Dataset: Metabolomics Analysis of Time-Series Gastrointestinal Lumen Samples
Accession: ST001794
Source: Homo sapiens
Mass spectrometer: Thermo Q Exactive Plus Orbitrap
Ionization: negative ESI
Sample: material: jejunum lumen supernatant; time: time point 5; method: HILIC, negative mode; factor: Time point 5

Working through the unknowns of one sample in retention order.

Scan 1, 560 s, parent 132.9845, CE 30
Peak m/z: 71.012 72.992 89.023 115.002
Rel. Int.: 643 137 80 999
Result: Unassigned. The spectrum may be mixed.

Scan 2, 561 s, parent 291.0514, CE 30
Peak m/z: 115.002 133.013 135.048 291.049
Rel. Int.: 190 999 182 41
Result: Ranked ion formulas (unconfirmed): C11H15O7S- (84% of fragment height). Fragments with one fitting formula: 115.002 C4H3O4-.

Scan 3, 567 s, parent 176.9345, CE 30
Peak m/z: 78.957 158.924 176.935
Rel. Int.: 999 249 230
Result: Precursor loses H2O to 158.924, H3PO4 to 78.957.

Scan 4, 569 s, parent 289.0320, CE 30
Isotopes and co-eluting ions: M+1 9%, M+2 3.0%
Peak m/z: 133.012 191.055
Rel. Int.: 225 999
ann: [C4H5O5-] [C7H11O6-]
Result: Tentative composition C7H14O10P-. This scan alone may not settle the call.
Possible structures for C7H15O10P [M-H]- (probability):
  19% glycero-manno-heptose 7-phosphate, O=P(O)(O)OCC(O)C1OC(O)C(O)C(O)C1O
  81% none of these

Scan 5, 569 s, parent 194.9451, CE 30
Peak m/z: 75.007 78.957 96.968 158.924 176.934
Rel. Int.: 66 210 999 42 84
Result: Reads as inorganic or metal-containing ion.

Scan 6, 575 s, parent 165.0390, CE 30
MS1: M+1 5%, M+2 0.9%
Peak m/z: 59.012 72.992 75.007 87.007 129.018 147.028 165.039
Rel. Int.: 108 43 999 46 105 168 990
ann: [C2H3O2- acetate or sugar cross-ring ion] [C2HO3-] [C2H3O3-] [C3H3O3-] [C5H5O4-] [C5H7O5-] [C5H9O6- (precursor)]
Result: Likely Xylonic acid, O=C(O)C(O)C(O)C(O)CO (C5H10O6, [M-H]-). Likely class: Organooxygen compounds.
Possible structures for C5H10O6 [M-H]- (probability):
  78% Xylonic acid, O=C(O)C(O)C(O)C(O)CO
  22% none of these

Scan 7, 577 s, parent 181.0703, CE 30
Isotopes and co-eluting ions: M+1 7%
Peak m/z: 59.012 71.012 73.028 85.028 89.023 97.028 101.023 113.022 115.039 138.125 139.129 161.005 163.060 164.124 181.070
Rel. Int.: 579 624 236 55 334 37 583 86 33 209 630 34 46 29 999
ann: [C2H3O2-] [C3H3O2-] [C3H5O2-] [C4H5O2-] [C3H5O3-] [C5H5O2-] [C4H5O3-] [C5H5O3-] [C5H7O3-] - - - [C6H11O5-] - [C6H13O6- (precursor)]
Result: The ion is C6H13O6-. Likely class: Organooxygen compounds.

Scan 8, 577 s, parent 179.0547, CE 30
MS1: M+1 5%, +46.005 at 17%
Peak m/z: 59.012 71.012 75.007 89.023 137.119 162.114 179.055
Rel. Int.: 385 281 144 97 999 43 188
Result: The ion is C6H11O6-.

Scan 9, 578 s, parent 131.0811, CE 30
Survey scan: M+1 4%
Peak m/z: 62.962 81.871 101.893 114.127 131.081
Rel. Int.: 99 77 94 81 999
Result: Tentative composition C5H11N2O2-.

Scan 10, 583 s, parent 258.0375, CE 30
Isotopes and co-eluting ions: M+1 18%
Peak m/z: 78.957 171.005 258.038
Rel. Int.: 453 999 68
ann: [O3P-] [C3H8O6P-] [C6H13NO8P- (precursor)]
Result: [M-H]- of C6H14NO8P; best candidate, uncertain: glycero-3-phosphoserine, NC(COP(=O)(O)OCC(O)CO)C(=O)O.
Possible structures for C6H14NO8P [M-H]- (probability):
  64% glycero-3-phosphoserine, NC(COP(=O)(O)OCC(O)CO)C(=O)O
  5% NC(COP(=O)(O)OC(CO)CO)C(=O)O
  31% none of these

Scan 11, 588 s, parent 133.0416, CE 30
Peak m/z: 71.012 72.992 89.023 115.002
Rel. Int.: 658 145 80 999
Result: No annotation. The spectrum may be mixed.

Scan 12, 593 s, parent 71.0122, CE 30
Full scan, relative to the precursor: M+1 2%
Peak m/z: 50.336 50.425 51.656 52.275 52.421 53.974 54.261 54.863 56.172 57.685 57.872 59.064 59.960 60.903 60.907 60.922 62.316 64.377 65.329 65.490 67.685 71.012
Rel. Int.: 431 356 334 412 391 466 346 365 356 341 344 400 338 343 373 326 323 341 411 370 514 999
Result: Reads as inorganic or metal-containing ion.

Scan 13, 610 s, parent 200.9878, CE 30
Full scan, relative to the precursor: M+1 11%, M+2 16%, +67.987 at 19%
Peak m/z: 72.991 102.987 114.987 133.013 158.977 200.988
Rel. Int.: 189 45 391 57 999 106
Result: Precursor loses C2H2O to 158.977, C3H2O3 to 114.987.

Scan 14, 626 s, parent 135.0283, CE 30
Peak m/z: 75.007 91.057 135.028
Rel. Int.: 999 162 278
ann: [C2H3O3-] - [C4H7O5- (precursor)]
Result: The ion is C4H7O5-. This scan alone may not settle the call. The spectrum may be mixed.

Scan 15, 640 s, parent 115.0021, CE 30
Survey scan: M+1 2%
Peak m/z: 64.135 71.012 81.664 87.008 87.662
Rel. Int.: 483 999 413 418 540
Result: The ion is C4H3O4-. This ion alone may not settle the call. Much of the strong signal is not assigned to this ion.

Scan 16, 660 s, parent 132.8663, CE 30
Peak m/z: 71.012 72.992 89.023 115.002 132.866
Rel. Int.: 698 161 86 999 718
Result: Unassigned. The spectrum may be mixed.

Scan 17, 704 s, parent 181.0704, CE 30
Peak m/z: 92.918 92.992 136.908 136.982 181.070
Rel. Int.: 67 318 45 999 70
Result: The ion is C6H13O6-. Much of the strong signal is not assigned to this ion. The spectrum may be mixed.

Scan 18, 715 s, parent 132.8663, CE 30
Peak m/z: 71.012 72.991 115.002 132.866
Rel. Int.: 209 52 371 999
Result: No confident match or formula. The spectrum may be mixed.

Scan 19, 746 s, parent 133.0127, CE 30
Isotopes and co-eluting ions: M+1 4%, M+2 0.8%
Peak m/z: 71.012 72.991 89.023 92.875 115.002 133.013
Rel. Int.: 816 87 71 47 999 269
ann: [C3H3O2-] [C2HO3-] [C3H5O3-] - [C4H3O4-] [C4H5O5- (precursor)]
Result: Likely Malic acid, O=C(O)CC(O)C(=O)O or a close isomer (C4H6O5, [M-H]-).
Possible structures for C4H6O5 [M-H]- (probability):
  42% Malic acid, O=C(O)CC(O)C(=O)O
  9% 2,3-dihydroxy-4-oxobutanoic acid, O=CC(O)C(O)C(=O)O
  8% 2,4,4-trihydroxybut-3-enoic acid, O=C(O)C(O)C=C(O)O
  4% 3,4,4-trihydroxybut-2-enoic acid, O=C(O)C=C(O)C(O)O
  37% none of these

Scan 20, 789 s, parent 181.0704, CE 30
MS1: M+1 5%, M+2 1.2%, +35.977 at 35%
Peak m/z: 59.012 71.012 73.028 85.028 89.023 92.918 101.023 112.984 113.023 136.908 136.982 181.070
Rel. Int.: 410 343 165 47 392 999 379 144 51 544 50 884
ann: [C2H3O2-] [C3H3O2-] [C3H5O2-] [C4H5O2-] [C3H5O3-] - [C4H5O3-] - [C5H5O3-] - - [C6H13O6- (precursor)]
Result: The ion is C6H13O6-.

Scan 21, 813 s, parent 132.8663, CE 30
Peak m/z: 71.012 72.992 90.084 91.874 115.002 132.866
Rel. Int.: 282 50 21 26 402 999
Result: No confident match or formula. The spectrum may be mixed.

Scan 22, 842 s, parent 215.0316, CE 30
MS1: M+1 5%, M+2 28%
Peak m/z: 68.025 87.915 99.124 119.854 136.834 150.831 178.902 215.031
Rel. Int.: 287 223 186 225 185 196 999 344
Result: Reads as inorganic or metal-containing ion.

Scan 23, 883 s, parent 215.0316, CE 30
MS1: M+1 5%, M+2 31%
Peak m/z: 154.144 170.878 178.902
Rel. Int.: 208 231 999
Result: Tentative composition C5H12O7P-.

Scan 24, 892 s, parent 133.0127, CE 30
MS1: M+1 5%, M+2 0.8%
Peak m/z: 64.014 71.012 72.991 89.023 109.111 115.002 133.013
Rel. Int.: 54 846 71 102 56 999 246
ann: - [C3H3O2-] [C2HO3-] [C3H5O3-] - [C4H3O4-] [C4H5O5- (precursor)]
Result: Likely Malic acid, O=C(O)CC(O)C(=O)O or a close isomer (C4H6O5, [M-H]-).
Possible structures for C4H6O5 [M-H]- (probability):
  42% Malic acid, O=C(O)CC(O)C(=O)O
  9% 2,3-dihydroxy-4-oxobutanoic acid, O=CC(O)C(O)C(=O)O
  8% 2,4,4-trihydroxybut-3-enoic acid, O=C(O)C(O)C=C(O)O
  4% 3,4,4-trihydroxybut-2-enoic acid, O=C(O)C=C(O)C(O)O
  37% none of these
